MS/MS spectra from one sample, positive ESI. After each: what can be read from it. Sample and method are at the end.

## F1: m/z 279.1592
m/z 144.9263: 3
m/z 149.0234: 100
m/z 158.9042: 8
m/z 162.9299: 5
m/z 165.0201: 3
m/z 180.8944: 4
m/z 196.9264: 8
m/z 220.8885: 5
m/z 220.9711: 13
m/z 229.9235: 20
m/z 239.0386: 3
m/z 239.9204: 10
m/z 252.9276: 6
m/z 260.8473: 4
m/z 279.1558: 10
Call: Composition C16H23O4+; not identified further. A better scan would help confirm this. RT 0.0 min.
Annotated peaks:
m/z 149.0234 C8H5O3+ loss of C8H18O

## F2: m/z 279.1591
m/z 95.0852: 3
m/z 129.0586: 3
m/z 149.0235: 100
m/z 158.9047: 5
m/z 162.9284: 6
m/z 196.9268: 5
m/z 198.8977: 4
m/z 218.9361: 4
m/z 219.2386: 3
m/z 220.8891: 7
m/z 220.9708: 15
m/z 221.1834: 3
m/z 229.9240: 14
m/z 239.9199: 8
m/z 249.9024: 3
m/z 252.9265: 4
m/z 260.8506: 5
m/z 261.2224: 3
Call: C16H23O4+; most likely C16H22O4 as [M+H]+. No structure assigned. Class: Benzene and substituted derivatives. A better scan would help confirm this. RT 0.5 min.
Annotated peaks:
m/z 149.0235 C8H5O3+ loss of C8H18O

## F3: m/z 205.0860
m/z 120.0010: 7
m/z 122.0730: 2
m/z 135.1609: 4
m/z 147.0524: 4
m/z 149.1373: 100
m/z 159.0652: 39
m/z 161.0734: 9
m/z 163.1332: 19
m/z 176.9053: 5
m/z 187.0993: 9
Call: Tentative composition C12H13O3+. A better scan would help confirm this. Much of the strong signal is not assigned to this ion. RT 0.6 min.

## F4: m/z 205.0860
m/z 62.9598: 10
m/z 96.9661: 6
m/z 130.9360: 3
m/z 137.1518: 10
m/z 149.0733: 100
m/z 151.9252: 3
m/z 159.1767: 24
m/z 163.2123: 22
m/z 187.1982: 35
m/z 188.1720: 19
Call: Tentative composition C12H13O3+. A better scan would help confirm this. Much of the strong signal is not assigned to this ion. RT 1.0 min.

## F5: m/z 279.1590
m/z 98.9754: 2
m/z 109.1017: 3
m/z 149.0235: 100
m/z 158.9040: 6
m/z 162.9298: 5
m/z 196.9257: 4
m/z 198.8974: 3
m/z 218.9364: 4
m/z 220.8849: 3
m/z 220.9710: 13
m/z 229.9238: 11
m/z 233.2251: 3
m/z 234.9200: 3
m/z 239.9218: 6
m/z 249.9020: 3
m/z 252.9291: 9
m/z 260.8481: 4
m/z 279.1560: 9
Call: C16H23O4+; most likely C16H22O4 as [M+H]+. No structure assigned. A better scan would help confirm this. RT 1.1 min.
Structure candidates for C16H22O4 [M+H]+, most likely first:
Dibutyl phthalate, CCCCOC(=O)c1ccccc1C(=O)OCCCC 30%
Octyl hydrogen phthalate, CCCCCCCCOC(=O)c1ccccc1C(=O)O 5%
Diisobutyl phthalate, CC(C)COC(=O)c1ccccc1C(=O)OCC(C)C 4%
MEHP, CCCCC(CC)COC(=O)c1ccccc1C(=O)O 3%
none of these 58%
Annotated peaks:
m/z 149.0235 C8H5O3+ loss of C8H18O

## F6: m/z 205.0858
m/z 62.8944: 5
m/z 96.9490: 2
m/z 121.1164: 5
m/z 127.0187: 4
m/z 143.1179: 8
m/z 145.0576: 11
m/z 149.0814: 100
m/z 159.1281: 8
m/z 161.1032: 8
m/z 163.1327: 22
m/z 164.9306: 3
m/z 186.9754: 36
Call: Tentative composition C12H13O3+. A better scan would help confirm this. Much of the strong signal is not assigned to this ion. RT 1.6 min.

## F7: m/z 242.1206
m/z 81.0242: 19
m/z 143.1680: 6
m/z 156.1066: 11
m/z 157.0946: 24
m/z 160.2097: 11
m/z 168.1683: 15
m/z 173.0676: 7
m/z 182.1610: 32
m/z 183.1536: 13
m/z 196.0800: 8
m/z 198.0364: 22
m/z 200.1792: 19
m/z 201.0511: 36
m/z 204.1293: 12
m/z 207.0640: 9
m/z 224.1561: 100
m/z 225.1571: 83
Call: Tentative composition C12H20NO2S+. A better scan would help confirm this. Much of the strong signal is not assigned to this ion. RT 1.6 min.

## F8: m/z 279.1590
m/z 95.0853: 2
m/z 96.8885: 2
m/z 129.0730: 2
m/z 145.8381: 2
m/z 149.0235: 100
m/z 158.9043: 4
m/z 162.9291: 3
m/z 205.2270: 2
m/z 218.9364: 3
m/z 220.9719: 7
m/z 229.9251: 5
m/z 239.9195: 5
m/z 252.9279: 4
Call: C16H23O4+; most likely C16H22O4 as [M+H]+. No structure assigned. Class: Benzene and substituted derivatives. A better scan would help confirm this. RT 1.7 min.
Structure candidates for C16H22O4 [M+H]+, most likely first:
Dibutyl phthalate, CCCCOC(=O)c1ccccc1C(=O)OCCCC 26%
Diisobutyl phthalate, CC(C)COC(=O)c1ccccc1C(=O)OCC(C)C 5%
Octyl hydrogen phthalate, CCCCCCCCOC(=O)c1ccccc1C(=O)O 5%
Butyl isobutyl phthalate, CCCCOC(=O)c1ccccc1C(=O)OCC(C)C 3%
none of these 61%
Annotated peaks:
m/z 149.0235 C8H5O3+ loss of C8H18O

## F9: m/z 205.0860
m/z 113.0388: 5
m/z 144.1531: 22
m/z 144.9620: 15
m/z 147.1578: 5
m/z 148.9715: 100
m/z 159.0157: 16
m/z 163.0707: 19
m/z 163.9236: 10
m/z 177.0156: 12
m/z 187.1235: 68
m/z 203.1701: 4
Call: Tentative composition C12H13O3+. A better scan would help confirm this. Much of the strong signal is not assigned to this ion. RT 2.0 min.

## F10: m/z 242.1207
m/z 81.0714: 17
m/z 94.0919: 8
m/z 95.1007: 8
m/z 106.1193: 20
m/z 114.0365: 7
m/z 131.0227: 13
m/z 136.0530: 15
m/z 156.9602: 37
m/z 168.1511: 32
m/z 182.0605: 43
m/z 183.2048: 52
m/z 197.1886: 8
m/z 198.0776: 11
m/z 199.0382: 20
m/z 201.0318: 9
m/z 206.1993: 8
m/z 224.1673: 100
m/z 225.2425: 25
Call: Tentative composition C12H20NO2S+. A better scan would help confirm this. Much of the strong signal is not assigned to this ion. RT 2.0 min.

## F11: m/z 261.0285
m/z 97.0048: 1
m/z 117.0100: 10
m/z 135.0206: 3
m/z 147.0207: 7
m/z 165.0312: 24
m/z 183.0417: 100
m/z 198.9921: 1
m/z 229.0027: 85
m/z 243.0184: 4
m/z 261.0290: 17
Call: Probably not a sample metabolite as such: calcium adduct ion, CaC8H13O7+. RT 2.3 min.

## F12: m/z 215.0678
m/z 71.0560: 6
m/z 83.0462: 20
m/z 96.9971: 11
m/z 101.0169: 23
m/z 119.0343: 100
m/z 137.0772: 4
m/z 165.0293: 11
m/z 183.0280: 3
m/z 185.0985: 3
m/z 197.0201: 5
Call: Tentative composition C11H12NaO3+. A better scan would help confirm this. Much of the strong signal is not assigned to this ion. RT 2.3 min.

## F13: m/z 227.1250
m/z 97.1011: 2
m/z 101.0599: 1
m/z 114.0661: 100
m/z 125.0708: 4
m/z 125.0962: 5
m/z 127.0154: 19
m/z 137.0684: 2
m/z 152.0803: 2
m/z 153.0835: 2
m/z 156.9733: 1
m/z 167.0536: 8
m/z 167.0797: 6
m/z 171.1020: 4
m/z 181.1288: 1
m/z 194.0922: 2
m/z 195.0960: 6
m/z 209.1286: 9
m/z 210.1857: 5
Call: The ion at 114.0661 would be the monomer if this is a proton-bound dimer. By mass alone: 114.0661 C4H8N3O+. No confident formula. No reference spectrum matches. RT 2.4 min.

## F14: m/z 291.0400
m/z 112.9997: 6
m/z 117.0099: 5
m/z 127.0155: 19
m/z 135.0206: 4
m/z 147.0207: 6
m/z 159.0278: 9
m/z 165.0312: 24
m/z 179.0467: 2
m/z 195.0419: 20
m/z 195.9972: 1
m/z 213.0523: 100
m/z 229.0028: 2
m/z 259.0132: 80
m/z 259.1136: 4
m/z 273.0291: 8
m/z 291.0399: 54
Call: Likely metal adduct ion. RT 2.4 min.

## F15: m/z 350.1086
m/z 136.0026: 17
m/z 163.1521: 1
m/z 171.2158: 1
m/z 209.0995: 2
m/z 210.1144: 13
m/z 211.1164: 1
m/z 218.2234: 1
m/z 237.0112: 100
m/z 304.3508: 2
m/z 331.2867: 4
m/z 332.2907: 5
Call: Formula candidates: C13H20NO10+ (48% of fragment height). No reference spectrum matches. RT 2.5 min.

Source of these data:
Source: Homo sapiens
Acquired on: LTQ Velos ETD
Study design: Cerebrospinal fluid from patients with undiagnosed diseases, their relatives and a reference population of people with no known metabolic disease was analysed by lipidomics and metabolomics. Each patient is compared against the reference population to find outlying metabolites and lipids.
Sample metadata: clinical group: reference population, no known metabolic disease; material: cerebrospinal fluid; method: LC-MS/MS lipidomics, positive mode
Title: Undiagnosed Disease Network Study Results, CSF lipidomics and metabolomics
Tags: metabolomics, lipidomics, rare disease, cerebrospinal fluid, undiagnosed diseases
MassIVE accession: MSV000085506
